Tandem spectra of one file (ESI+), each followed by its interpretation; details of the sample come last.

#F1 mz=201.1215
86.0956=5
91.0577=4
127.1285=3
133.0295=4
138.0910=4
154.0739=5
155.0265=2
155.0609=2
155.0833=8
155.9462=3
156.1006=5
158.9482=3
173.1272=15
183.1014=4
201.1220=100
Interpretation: Composition C9H17N2O3+; not identified further. This scan alone may not settle the call. Observed at 1.3 min.

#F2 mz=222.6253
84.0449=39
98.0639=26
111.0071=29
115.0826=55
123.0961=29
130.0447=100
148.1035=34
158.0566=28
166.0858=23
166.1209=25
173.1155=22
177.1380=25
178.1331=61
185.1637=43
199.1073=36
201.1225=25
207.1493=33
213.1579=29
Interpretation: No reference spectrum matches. No formula scored well. Observed at 1.2 min.

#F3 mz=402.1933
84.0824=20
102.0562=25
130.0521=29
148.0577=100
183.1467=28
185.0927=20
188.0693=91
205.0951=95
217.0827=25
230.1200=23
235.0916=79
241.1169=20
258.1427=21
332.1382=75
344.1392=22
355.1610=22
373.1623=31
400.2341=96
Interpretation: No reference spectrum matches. No formula scored well. Low-mass fragments fit 102.0562 C4H8NO2+, 84.0824 C5H10N+. Observed at 1.2 min.

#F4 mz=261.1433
129.1035=25 "C6H13N2O+ (C5H8O4 lost)"
132.1038=17
147.1068=18
150.0662=15
157.1042=14
157.1339=81 "C8H17N2O+ (C3H4O4 lost)"
158.1342=14
167.0831=28 "C8H11N2O2+ (C3H10O3 lost)"
181.1275=14
185.1287=57 "C9H17N2O2+ (C2H4O3 lost)"
195.0768=37 "C9H11N2O3+ (C2H10O2 lost)"
197.1274=13 "C10H17N2O2+ (CH2O2 + H2O lost)"
213.0861=15 "C9H13N2O4+ (C2H8O lost)"
215.0804=19
227.1004=19 "C10H15N2O4+ (CH6O lost)"
244.1288=37
244.1625=100
261.1438=79 "precursor"
Interpretation: Likely formula C11H20N2O5 ([M+H]+, ion C11H21N2O5+). This scan alone may not settle the call. Confidence 0.92. Observed at 1.3 min.

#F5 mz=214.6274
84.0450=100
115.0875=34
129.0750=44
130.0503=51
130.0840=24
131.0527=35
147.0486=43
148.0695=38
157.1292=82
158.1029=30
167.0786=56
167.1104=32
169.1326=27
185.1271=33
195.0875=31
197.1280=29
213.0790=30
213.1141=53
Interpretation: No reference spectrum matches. No formula scored well. Observed at 1.3 min.

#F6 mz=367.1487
144.0872=12
168.0815=18 "C12H10N+ (C5H13NO7 lost)"
188.0685=74 "C11H10NO2+ (C6H13NO5 lost)"
189.0748=18 "C8H13O5+ (C9H10N2O2 lost)"
205.0954=34 "C11H13N2O2+ (C6H10O5 lost)"
218.0650=13 "C8H12NO6+ (C9H11NO lost)"
223.1506=12
229.0958=47 "C13H13N2O2+ (C4H10O5 lost)"
230.0946=10
251.1529=12
258.1111=15 "C15H16NO3+ (C2H7NO4 lost)"
276.1180=12
331.1259=11 "C17H19N2O5+ (2 H2O lost)"
332.1041=25
333.1183=18
349.1391=100 "C17H21N2O6+ (H2O lost)"
350.1324=20
367.1513=66 "precursor"
Interpretation: Likely formula C17H22N2O7 ([M+H]+, ion C17H23N2O7+). This scan alone may not settle the call. Confidence 0.91. Observed at 1.2 min.

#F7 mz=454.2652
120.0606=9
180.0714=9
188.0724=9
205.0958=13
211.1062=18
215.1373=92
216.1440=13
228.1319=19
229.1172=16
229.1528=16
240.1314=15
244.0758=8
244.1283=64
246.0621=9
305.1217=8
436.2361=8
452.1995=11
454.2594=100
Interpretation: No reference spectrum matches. No formula scored well. Observed at 1.2 min.

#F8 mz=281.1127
86.0990=21
120.0680=15
120.0842=16
129.1007=15 "C6H13N2O+ (C7H4O4 lost)"
130.0505=21 "C5H8NO3+ (C8H9NO2 lost)"
166.0864=79 "C9H12NO2+ (C4H5NO3 lost)"
171.1060=14
175.0876=19 "C10H11N2O+ (C3H6O4 lost)"
187.0690=15 "C7H11N2O4+ (C6H6O lost)"
197.0709=17 "C12H9N2O+ (CH8O4 lost)"
227.0618=19
235.1057=52 "C12H15N2O3+ (CH2O2 lost)"
236.0876=14
244.1651=19
246.0717=36
247.0783=14
263.1069=16
281.1095=100 "precursor"
Interpretation: [M+H]+ of C13H16N2O5; a weak lead is Asp-Phe, NC(CC(=O)O)C(=O)NC(Cc1ccccc1)C(=O)O or something close to it. Confidence 0.58. Observed at 1.3 min.
Candidates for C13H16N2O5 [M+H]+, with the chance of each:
Asp-Phe, NC(CC(=O)O)C(=O)NC(Cc1ccccc1)C(=O)O, p=0.58
beta-aspartyl-phenylalanine, NC(CC(=O)NC(Cc1ccccc1)C(=O)O)C(=O)O, p=0.14
not listed, p=0.28

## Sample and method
Source: Staphylococcus saprophyticus
Instrument: maXis
Study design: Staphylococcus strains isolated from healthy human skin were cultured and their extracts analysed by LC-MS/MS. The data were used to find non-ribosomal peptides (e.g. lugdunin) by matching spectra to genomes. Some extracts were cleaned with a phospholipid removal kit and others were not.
Medium: Tryptic Soy Broth
Material: bacterial culture supernatant extract
Extract: methanol
Setting: healthy human skin isolate
Dataset: Staphylococcus healthy skin isolates
